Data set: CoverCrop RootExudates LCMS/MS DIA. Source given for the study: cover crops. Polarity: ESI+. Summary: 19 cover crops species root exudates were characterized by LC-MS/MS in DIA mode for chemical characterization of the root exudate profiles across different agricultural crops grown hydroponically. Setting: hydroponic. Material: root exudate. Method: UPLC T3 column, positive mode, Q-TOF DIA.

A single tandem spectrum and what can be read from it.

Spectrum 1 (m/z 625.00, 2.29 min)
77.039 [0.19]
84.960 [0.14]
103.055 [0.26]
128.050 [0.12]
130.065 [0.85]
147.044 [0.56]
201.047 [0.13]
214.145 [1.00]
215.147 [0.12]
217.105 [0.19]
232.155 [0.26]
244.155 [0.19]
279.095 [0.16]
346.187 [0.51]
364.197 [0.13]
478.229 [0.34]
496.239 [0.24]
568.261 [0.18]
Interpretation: Reads as inorganic or metal-containing ion. This scan alone may not settle the call. Confidence 0.78.
